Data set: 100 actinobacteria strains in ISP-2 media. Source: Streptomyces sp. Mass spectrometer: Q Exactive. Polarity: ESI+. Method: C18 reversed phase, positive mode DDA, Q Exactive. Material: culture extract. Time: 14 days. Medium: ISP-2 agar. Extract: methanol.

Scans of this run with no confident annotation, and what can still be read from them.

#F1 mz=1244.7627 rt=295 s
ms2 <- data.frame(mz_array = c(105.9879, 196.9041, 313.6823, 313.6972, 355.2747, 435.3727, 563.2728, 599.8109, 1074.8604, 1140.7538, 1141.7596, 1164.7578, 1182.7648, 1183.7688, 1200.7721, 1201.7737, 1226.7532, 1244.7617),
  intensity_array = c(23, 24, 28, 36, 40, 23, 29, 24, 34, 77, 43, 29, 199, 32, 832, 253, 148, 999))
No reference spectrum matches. Formula: undetermined. Precursor loses H2O to 1226.7532, CO2 to 1200.7721.

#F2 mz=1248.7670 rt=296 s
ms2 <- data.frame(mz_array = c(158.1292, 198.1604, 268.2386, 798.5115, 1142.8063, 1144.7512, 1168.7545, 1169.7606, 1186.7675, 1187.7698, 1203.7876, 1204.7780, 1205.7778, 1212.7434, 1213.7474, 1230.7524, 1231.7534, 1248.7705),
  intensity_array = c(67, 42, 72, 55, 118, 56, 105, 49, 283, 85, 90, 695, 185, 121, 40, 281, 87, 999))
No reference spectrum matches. Formula: undetermined. Precursor loses 2 H2O to 1212.7434, CO2 to 1204.7780.

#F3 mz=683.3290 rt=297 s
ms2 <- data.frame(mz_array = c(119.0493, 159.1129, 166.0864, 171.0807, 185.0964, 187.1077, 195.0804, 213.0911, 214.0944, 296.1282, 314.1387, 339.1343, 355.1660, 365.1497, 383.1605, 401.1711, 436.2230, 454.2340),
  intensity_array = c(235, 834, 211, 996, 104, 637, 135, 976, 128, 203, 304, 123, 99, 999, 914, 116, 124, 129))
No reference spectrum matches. Formula: undetermined.

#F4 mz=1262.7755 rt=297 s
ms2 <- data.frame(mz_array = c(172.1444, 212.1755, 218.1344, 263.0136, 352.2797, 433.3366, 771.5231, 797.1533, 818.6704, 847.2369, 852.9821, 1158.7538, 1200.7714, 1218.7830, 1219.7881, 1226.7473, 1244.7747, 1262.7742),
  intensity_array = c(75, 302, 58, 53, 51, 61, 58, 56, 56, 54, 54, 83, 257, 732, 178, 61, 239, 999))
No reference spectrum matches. Formula: undetermined. Precursor loses CO2 to 1218.7830. Fragments with one fitting formula: 172.1444 C8H18N3O+.

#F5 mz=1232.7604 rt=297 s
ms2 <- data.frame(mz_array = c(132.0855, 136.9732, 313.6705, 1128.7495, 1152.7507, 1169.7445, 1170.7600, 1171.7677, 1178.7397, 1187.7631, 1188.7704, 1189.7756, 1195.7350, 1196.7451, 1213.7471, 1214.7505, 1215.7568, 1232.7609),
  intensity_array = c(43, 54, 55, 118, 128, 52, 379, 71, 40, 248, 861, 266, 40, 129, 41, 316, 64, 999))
C62H110N3O21+; most likely C62H109N3O21 as [M+H]+. No structure assigned. Confidence 0.77.
Ranked candidates for C62H109N3O21 [M+H]+: 0.10 CN=C(N)NCCCC=CCCCC(C)CC(C)C1OC(=O)C(C)C(O)CCC(C)C(O)CC(O)C(C)C(O)CCC(C)C(O)CC2(O)OC(CC(OC(=O)CC(O)O)CC(O)CC(O)C(C)C(O)C=CC=CC1C)CC(OC(=O)CC(=O)O)C2O; 0.90 not listed
Assigned peaks: 1128.7495 C59H106N3O17+; 1152.7507 C61H106N3O17+ (loss of CH4O4); 1170.7600 C61H108N3O18+ (loss of CH2O3); 1178.7397 C60H108NO21+ (loss of C2H2N2); 1187.7631 C61H109N3O19+•; 1188.7704 C61H110N3O19+ (loss of CO2); 1196.7451 C62H106N3O19+ (loss of 2 H2O); 1214.7505 C62H108N3O20+ (loss of H2O); 1232.7609 C62H110N3O21+ precursor

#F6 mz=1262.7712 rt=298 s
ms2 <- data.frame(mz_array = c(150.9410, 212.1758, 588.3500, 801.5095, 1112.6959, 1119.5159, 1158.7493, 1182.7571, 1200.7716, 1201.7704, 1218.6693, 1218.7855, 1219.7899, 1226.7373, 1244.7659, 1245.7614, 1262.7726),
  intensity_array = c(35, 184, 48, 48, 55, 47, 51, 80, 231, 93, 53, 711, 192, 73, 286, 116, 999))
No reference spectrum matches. Formula: undetermined. Precursor loses H2O to 1244.7659, CO2 to 1218.7855.

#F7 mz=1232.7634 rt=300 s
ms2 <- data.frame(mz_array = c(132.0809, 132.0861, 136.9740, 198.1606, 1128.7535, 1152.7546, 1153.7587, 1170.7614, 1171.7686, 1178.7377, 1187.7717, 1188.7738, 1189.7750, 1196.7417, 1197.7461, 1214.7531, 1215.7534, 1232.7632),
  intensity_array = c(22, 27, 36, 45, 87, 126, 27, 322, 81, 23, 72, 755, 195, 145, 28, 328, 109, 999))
C62H110N3O21+; most likely C62H109N3O21 as [M+H]+. No structure assigned. Confidence 0.80.
Ranked candidates for C62H109N3O21 [M+H]+: 0.10 CN=C(N)NCCCC=CCCCC(C)CC(C)C1OC(=O)C(C)C(O)CCC(C)C(O)CC(O)C(C)C(O)CCC(C)C(O)CC2(O)OC(CC(OC(=O)CC(O)O)CC(O)CC(O)C(C)C(O)C=CC=CC1C)CC(OC(=O)CC(=O)O)C2O; 0.90 not listed
Assigned peaks: 198.1606 C10H20N3O+; 1128.7535 C59H106N3O17+; 1152.7546 C61H106N3O17+ (loss of CH4O4); 1170.7614 C61H108N3O18+ (loss of CH2O3); 1171.7686 C61H109N3O18+•; 1188.7738 C61H110N3O19+ (loss of CO2); 1196.7417 C62H106N3O19+ (loss of 2 H2O); 1214.7531 C62H108N3O20+ (loss of H2O); 1232.7632 C62H110N3O21+ precursor

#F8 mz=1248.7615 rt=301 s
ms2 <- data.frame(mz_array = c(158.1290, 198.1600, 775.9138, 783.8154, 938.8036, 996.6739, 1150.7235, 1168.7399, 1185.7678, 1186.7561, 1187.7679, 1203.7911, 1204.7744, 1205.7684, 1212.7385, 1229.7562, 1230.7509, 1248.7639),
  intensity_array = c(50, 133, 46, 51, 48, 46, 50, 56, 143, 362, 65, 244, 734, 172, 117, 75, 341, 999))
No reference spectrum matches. Formula: undetermined. Precursor loses H2O to 1230.7509, 2 H2O to 1212.7385, CO2 to 1204.7744.

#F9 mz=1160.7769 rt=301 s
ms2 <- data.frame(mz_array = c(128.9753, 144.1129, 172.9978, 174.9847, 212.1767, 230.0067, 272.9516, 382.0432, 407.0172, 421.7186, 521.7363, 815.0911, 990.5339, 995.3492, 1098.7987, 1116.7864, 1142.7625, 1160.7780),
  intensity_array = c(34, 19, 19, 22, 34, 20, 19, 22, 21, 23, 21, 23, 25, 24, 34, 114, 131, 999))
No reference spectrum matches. Formula: undetermined. Precursor loses CO2 to 1116.7864. Fragments with one fitting formula: 144.1129 C6H14N3O+.

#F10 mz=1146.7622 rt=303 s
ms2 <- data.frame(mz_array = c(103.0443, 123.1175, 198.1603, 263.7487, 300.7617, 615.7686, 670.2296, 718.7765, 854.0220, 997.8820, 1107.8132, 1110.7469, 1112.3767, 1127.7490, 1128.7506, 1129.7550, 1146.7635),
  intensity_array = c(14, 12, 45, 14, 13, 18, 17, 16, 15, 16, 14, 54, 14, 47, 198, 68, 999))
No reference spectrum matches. Formula: undetermined. Precursor loses H2O to 1128.7506. Fragments with one fitting formula: 123.1175 C9H15+.

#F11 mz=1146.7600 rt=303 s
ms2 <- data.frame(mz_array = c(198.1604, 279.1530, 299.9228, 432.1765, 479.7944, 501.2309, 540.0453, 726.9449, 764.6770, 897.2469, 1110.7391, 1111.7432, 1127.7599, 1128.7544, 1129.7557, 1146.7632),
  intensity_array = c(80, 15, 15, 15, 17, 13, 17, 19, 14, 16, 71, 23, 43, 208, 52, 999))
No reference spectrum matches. Formula: undetermined. Precursor loses H2O to 1128.7544, 2 H2O to 1110.7391.

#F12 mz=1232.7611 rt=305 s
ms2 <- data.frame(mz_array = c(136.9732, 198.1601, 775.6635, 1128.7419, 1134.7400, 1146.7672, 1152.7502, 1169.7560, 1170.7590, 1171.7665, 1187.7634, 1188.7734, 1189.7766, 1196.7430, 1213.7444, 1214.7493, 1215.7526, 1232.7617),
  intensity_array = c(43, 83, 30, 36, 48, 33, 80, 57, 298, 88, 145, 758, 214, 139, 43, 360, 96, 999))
C62H110N3O21+; most likely C62H109N3O21 as [M+H]+. No structure assigned. Confidence 0.79.
Ranked candidates for C62H109N3O21 [M+H]+: 0.10 CN=C(N)NCCCC=CCCCC(C)CC(C)C1OC(=O)C(C)C(O)CCC(C)C(O)CC(O)C(C)C(O)CCC(C)C(O)CC2(O)OC(CC(OC(=O)CC(O)O)CC(O)CC(O)C(C)C(O)C=CC=CC1C)CC(OC(=O)CC(=O)O)C2O; 0.90 not listed
Assigned peaks: 198.1601 C10H20N3O+; 1134.7400 C61H104N3O16+ (loss of CH6O5); 1146.7672 C59H108N3O18+ (loss of C3H2O3); 1152.7502 C61H106N3O17+ (loss of CH4O4); 1170.7590 C61H108N3O18+ (loss of CH2O3); 1187.7634 C61H109N3O19+•; 1188.7734 C61H110N3O19+ (loss of CO2); 1196.7430 C62H106N3O19+ (loss of 2 H2O); 1214.7493 C62H108N3O20+ (loss of H2O); 1232.7617 C62H110N3O21+ precursor

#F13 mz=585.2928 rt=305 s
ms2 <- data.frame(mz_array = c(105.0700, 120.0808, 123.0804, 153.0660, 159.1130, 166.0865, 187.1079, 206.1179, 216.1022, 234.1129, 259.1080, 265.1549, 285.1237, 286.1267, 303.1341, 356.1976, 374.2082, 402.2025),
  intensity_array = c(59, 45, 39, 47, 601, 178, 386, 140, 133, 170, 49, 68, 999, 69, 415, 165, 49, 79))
C30H41N4O8+; most likely C30H40N4O8 as [M+H]+. No structure assigned. Confidence 0.89.
Assigned peaks: 105.0700 C8H9+; 120.0808 C8H10N+; 153.0660 C7H9N2O2+; 159.1130 C7H15N2O2+; 166.0865 C9H12NO2+; 187.1079 C8H15N2O3+; 206.1179 C12H16NO2+; 216.1022 C13H14NO2+; 234.1129 C13H16NO3+; 259.1080 C14H15N2O3+; 265.1549 C14H21N2O3+; 285.1237 C16H17N2O3+; 303.1341 C16H19N2O4+; 356.1976 C20H26N3O3+; 374.2082 C20H28N3O4+; 402.2025 C21H28N3O5+

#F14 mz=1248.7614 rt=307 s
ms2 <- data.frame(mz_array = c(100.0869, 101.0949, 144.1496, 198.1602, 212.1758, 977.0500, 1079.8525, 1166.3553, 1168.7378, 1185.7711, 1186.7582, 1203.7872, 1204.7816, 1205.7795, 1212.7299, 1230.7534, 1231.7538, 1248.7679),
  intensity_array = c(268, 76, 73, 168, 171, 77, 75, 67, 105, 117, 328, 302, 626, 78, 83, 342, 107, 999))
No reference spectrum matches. Formula: undetermined. Precursor loses H2O to 1230.7534. Fragments with one fitting formula: 144.1496 C7H18N3+, 100.0869 C4H10N3+.

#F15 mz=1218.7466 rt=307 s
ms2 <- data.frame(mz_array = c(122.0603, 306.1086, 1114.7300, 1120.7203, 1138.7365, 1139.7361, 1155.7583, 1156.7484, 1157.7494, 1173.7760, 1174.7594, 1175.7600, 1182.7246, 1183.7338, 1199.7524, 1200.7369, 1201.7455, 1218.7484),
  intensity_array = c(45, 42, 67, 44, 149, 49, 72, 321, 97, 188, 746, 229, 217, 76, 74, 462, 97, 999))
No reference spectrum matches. Formula: undetermined. Precursor loses H2O to 1200.7369, 2 H2O to 1182.7246, CO2 to 1174.7594. Fragments with one fitting formula: 122.0603 C7H8NO+.

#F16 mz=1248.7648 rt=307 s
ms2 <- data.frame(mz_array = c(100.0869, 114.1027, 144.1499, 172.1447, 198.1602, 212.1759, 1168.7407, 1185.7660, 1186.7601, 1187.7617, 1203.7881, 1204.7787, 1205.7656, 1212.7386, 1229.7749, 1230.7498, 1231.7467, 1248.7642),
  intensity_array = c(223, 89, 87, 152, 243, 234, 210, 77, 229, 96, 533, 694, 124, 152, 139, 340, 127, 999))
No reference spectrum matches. Formula: undetermined. Precursor loses CO2 to 1204.7787. Fragments with one fitting formula: 144.1499 C7H18N3+, 114.1027 C5H12N3+, 100.0869 C4H10N3+.

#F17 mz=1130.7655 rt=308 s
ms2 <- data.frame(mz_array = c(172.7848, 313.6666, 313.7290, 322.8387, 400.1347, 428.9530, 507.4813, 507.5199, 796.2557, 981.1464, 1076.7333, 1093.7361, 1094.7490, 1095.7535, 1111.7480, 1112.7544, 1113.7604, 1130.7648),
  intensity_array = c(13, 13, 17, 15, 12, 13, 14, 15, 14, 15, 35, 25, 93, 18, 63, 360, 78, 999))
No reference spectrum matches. Formula: undetermined. Precursor loses H2O to 1112.7544, 2 H2O to 1094.7490.

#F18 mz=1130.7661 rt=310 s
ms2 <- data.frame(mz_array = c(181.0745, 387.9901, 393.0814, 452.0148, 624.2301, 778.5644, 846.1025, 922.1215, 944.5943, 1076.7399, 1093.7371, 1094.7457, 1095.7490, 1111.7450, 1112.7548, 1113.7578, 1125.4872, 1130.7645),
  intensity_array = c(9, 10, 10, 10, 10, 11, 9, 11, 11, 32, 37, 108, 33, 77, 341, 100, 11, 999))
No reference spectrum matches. Formula: undetermined. Precursor loses H2O to 1112.7548, 2 H2O to 1094.7457.

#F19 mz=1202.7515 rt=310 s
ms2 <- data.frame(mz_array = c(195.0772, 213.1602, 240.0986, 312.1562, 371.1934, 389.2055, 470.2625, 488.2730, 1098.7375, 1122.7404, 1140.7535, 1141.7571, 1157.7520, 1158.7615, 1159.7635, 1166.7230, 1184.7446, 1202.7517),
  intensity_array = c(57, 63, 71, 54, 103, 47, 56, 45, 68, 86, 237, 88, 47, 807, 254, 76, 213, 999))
Ion formula probably C61H108N3O20+. Confidence 0.54.
Assigned peaks: 195.0772 C9H11N2O3+; 213.1602 C11H21N2O2+; 240.0986 C10H14N3O4+; 312.1562 C14H22N3O5+; 1098.7375 C58H104N3O16+; 1122.7404 C60H104N3O16+ (loss of CH4O4); 1140.7535 C60H106N3O17+ (loss of CH2O3); 1158.7615 C60H108N3O18+ (loss of CO2); 1184.7446 C61H106N3O19+ (loss of H2O); 1202.7517 C61H108N3O20+ precursor

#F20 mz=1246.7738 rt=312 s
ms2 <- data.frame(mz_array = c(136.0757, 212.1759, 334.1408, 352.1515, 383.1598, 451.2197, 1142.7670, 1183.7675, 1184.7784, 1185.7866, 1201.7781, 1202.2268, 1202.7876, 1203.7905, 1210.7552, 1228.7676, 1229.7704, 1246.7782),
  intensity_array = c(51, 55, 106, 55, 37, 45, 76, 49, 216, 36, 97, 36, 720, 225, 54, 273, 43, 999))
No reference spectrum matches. Formula: undetermined. Precursor loses H2O to 1228.7676, CO2 to 1202.7876.

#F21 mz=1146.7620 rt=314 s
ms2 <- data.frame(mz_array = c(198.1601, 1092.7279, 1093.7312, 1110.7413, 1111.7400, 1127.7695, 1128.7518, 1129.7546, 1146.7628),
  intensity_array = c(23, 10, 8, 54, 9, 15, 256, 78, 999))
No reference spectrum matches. Formula: undetermined. Precursor loses H2O to 1128.7518, 2 H2O to 1110.7413.

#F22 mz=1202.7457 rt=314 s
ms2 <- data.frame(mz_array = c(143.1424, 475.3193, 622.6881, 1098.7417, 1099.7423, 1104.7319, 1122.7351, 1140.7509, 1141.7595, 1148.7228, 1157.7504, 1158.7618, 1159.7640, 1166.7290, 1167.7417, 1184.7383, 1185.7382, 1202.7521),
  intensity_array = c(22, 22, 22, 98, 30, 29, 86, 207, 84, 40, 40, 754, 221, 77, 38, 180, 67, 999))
Ion formula probably C61H108N3O20+. Confidence 0.54.
Assigned peaks: 1098.7417 C58H104N3O16+; 1140.7509 C60H106N3O17+ (loss of CH2O3); 1141.7595 C60H107N3O17+•; 1148.7228 C61H102N3O17+ (loss of 3 H2O); 1158.7618 C60H108N3O18+ (loss of CO2); 1166.7290 C61H104N3O18+ (loss of 2 H2O); 1184.7383 C61H106N3O19+ (loss of H2O); 1202.7521 C61H108N3O20+ precursor

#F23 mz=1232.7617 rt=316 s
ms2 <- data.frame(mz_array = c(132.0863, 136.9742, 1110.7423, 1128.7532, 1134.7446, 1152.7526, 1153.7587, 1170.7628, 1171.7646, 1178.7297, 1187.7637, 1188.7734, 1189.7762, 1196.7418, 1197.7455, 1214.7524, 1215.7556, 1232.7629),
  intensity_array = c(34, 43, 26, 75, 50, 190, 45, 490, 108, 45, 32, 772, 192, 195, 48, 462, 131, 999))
C62H110N3O21+; most likely C62H109N3O21 as [M+H]+. No structure assigned. Confidence 0.80.
Ranked candidates for C62H109N3O21 [M+H]+: 0.10 CN=C(N)NCCCC=CCCCC(C)CC(C)C1OC(=O)C(C)C(O)CCC(C)C(O)CC(O)C(C)C(O)CCC(C)C(O)CC2(O)OC(CC(OC(=O)CC(O)O)CC(O)CC(O)C(C)C(O)C=CC=CC1C)CC(OC(=O)CC(=O)O)C2O; 0.90 not listed
Assigned peaks: 1128.7532 C59H106N3O17+; 1152.7526 C61H106N3O17+ (loss of CH4O4); 1170.7628 C61H108N3O18+ (loss of CH2O3); 1178.7297 C62H104N3O18+ (loss of 3 H2O); 1188.7734 C61H110N3O19+ (loss of CO2); 1196.7418 C62H106N3O19+ (loss of 2 H2O); 1214.7524 C62H108N3O20+ (loss of H2O); 1232.7629 C62H110N3O21+ precursor

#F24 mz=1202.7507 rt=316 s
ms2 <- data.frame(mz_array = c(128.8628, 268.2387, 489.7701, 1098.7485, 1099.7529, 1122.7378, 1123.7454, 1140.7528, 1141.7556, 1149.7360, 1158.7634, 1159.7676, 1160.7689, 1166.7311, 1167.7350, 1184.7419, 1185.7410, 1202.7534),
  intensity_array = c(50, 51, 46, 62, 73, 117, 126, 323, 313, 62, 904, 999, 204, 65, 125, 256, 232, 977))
Ion formula probably C61H108N3O20+. Confidence 0.54.
Assigned peaks: 268.2387 C15H30N3O+; 1122.7378 C60H104N3O16+ (loss of CH4O4); 1140.7528 C60H106N3O17+ (loss of CH2O3); 1158.7634 C60H108N3O18+ (loss of CO2); 1166.7311 C61H104N3O18+ (loss of 2 H2O); 1167.7350 C61H105N3O18+•; 1184.7419 C61H106N3O19+ (loss of H2O); 1202.7534 C61H108N3O20+ precursor

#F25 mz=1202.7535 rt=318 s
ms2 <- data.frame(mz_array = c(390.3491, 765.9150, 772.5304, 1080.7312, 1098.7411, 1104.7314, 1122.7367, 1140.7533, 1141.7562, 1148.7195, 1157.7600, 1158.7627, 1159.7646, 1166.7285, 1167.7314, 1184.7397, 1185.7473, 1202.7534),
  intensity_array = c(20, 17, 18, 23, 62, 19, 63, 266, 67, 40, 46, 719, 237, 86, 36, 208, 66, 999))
Ion formula probably C61H108N3O20+. Confidence 0.54.
Assigned peaks: 1098.7411 C58H104N3O16+; 1140.7533 C60H106N3O17+ (loss of CH2O3); 1148.7195 C61H102N3O17+ (loss of 3 H2O); 1158.7627 C60H108N3O18+ (loss of CO2); 1166.7285 C61H104N3O18+ (loss of 2 H2O); 1184.7397 C61H106N3O19+ (loss of H2O); 1202.7534 C61H108N3O20+ precursor
